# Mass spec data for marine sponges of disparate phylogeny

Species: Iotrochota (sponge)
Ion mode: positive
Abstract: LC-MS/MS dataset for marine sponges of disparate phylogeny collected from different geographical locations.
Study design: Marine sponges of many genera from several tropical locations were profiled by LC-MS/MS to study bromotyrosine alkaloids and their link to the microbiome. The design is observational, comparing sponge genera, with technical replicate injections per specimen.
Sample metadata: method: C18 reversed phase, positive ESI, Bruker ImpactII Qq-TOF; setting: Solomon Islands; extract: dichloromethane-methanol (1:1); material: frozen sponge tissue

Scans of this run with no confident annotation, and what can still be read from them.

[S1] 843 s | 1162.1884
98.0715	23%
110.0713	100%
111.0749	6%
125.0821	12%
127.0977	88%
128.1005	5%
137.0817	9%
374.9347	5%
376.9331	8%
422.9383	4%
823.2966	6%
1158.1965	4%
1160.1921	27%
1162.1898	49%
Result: By mass alone: 137.0817 C6H9N4+, 127.0977 C5H11N4+, 125.0821 C5H9N4+, 110.0713 C5H8N3+.

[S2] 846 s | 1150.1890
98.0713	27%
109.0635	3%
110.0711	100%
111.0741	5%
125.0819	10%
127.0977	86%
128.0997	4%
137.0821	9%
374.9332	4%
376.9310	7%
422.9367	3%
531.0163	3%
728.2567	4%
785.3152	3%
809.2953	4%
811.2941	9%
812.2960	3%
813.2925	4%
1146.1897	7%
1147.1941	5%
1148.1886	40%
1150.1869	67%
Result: By mass alone: 137.0821 C6H9N4+, 127.0977 C5H11N4+, 125.0819 C5H9N4+, 110.0711 C5H8N3+, 98.0713 C4H8N3+.

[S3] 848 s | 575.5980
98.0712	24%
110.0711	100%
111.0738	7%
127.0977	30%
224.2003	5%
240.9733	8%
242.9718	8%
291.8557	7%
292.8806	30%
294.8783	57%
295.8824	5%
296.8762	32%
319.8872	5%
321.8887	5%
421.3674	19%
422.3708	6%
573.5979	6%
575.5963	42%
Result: By mass alone: 127.0977 C5H11N4+, 110.0711 C5H8N3+, 98.0712 C4H8N3+.

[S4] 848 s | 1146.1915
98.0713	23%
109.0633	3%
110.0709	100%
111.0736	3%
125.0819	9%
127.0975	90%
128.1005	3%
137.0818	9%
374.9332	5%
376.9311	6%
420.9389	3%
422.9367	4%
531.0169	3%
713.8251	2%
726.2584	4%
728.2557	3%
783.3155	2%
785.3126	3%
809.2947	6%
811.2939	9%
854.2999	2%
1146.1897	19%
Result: By mass alone: 137.0818 C6H9N4+, 127.0975 C5H11N4+, 125.0819 C5H9N4+, 110.0709 C5H8N3+, 98.0713 C4H8N3+.

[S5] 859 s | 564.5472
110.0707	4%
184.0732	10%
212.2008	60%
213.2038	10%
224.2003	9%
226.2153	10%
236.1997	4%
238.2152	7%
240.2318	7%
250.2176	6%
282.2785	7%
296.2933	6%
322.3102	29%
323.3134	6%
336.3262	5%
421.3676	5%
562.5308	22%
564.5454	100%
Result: Formula candidates: C35H70N3O2+ 0.10. By mass alone: 110.0707 C5H8N3+.

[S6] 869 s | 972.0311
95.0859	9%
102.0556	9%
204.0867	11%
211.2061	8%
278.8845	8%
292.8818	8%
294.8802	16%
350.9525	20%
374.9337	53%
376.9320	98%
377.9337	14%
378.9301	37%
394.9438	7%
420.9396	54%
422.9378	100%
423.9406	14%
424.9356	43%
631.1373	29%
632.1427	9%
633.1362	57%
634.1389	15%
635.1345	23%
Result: By mass alone: 95.0859 C7H11+.

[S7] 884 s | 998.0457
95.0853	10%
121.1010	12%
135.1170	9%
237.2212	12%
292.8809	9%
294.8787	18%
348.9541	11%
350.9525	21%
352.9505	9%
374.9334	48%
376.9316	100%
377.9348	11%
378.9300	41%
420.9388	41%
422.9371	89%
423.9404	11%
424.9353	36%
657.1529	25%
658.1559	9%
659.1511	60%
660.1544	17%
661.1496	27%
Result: By mass alone: 135.1170 C10H15+, 121.1010 C9H13+, 95.0853 C7H11+.

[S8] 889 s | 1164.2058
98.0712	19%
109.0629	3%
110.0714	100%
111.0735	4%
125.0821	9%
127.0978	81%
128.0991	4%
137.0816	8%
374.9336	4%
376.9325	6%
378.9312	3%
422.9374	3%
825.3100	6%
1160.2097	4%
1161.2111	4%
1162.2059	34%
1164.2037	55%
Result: By mass alone: 137.0816 C6H9N4+, 127.0978 C5H11N4+, 125.0821 C5H9N4+, 98.0712 C4H8N3+.

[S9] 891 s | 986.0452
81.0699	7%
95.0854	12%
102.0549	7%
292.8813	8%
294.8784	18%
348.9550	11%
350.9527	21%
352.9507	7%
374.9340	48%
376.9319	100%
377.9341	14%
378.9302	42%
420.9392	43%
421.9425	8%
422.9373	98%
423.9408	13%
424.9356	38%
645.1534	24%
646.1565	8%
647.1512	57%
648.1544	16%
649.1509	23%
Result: By mass alone: 102.0549 C4H8NO2+, 95.0854 C7H11+, 81.0699 C6H9+.

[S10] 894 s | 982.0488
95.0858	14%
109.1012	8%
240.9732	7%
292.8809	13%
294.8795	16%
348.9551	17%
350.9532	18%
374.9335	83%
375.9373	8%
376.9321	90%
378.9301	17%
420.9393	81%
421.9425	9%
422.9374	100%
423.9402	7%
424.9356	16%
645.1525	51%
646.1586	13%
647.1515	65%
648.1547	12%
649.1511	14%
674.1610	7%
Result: By mass alone: 109.1012 C8H13+, 95.0858 C7H11+.

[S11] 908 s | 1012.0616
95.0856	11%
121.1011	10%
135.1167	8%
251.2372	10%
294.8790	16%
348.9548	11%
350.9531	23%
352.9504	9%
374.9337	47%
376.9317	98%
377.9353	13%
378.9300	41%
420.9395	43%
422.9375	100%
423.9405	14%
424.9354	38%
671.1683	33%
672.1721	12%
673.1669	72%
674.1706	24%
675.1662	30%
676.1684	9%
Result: By mass alone: 135.1167 C10H15+, 121.1011 C9H13+, 95.0856 C7H11+.

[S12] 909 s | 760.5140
86.0967	4% "C5H12N+"
146.9819	6%
184.0734	100% "C5H15NO4P+"
289.2161	11% "C19H29O2+"
307.2260	13% "C19H31O3+"
587.4659	6% "C37H63O5+"
605.4767	5% "C37H65O6+"
742.5015	16% "C40H73NO9P+ loss of H2O"
743.5062	7%
757.5560	4%
760.5132	9% "C40H75NO10P+ (precursor)"
Result: Likely the lipid PS 34:2 (C40H74NO10P, [M+H]+).

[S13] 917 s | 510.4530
85.0286	46% "C4H5O2+"
144.1009	5% "C7H14NO2+"
510.4510	100% "C31H60NO4+ (precursor)"
Result: Best ion formula, uncertain: C31H60NO4+.

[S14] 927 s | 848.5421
86.0968	8% "C5H12N+"
184.0731	100%
185.0764	9%
665.4754	34%
666.4794	16%
789.4642	5% "C42H71NaO10P+ loss of C3H9N"
844.5697	6%
845.5740	8%
846.5722	4%
848.5403	32% "C45H80NNaO10P+ (precursor)"
Result: Best ion formula, uncertain: C45H80NNaO10P+. Another ion of the same compound would help confirm this.

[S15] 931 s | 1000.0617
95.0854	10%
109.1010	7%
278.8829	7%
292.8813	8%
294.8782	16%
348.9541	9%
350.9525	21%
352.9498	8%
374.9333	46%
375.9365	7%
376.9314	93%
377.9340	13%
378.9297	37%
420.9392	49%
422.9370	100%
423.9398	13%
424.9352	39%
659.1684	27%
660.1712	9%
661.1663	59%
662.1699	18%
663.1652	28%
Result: By mass alone: 109.1010 C8H13+, 95.0854 C7H11+.

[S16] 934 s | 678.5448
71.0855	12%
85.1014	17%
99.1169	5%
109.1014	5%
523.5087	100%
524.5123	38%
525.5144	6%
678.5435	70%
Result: By mass alone: 85.1014 C6H13+, 71.0855 C5H11+.

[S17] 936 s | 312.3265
83.0861	2% "C6H11+"
88.0756	4% "C4H10NO+"
95.0855	3% "C7H11+"
97.1016	3% "C7H13+"
102.0914	4% "C5H12NO+"
111.1163	2% "C8H15+"
114.0927	2%
242.2477	24% "C15H32NO+ loss of C5H10"
243.2503	4%
271.2633	3%
275.2735	2%
293.2840	4%
310.3103	23%
312.3255	100% "C20H42NO+ (precursor)"
Result: Ion C20H42NO+, likely [M+H]+ of C20H41NO; structure open. Class: Fatty Acyls.
Ranked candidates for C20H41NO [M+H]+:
0.15 amylamine-C15:0, CCCCCCCCCCCCCCC(=O)NCCCCC
0.05 CCCCCCCCCCCCCCC(=O)NCC(C)CC (in silico)
0.80 other

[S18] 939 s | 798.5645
86.0961	1%
124.9998	2%
150.0674	3%
168.0779	100% "C5H15NO3P+"
169.0812	5%
184.0729	56% "C5H15NO4P+"
185.0762	3%
381.2978	1%
780.5533	8% "C44H79NO8P+ loss of H2O"
781.5562	4%
796.5480	9%
798.5632	12% "C44H81NO9P+ (precursor)"
Result: Likely the lipid PC 36:4;O (C44H80NO9P, [M+H]+).

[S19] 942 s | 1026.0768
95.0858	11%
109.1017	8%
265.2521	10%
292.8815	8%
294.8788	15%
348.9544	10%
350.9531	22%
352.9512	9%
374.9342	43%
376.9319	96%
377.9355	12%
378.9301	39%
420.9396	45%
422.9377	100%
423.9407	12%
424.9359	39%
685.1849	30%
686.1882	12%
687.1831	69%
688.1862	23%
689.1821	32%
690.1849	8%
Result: By mass alone: 109.1017 C8H13+, 95.0858 C7H11+.

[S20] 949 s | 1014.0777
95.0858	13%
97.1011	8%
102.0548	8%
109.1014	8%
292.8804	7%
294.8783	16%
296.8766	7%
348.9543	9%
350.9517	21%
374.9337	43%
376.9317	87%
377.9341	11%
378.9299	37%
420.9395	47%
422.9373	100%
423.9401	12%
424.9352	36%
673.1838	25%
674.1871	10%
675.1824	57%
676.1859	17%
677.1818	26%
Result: By mass alone: 109.1014 C8H13+, 102.0548 C4H8NO2+, 97.1011 C7H13+, 95.0858 C7H11+.

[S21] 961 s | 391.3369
81.0701	25% "C6H9+"
83.0857	7% "C6H11+"
95.0857	10% "C7H11+"
109.1015	12% "C8H13+"
123.1172	8% "C9H15+"
131.0855	6% "C10H11+"
137.1322	6% "C10H17+"
143.0855	7% "C11H11+"
145.1010	8% "C11H13+"
155.0844	6% "C12H11+"
157.1006	22% "C12H13+"
169.1001	7% "C13H13+"
171.1167	5% "C13H15+"
183.1165	12% "C14H15+"
185.1331	6% "C14H17+"
197.1331	11% "C15H17+"
199.1484	6% "C15H19+"
211.1478	9% "C16H19+"
225.1637	7% "C17H21+"
253.1953	6% "C19H25+"
307.2424	7% "C23H31+ loss of C6H12"
391.3355	100% "C29H43+ (precursor)"
Result: Best ion formula, uncertain: C29H43+.

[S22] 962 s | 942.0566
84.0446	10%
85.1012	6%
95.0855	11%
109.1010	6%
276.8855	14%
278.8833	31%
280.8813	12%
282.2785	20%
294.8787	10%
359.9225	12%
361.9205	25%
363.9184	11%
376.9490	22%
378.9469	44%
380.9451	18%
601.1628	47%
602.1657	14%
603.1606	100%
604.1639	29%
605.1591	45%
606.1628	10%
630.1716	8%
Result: By mass alone: 109.1010 C8H13+, 95.0855 C7H11+, 85.1012 C6H13+, 84.0446 C4H6NO+.
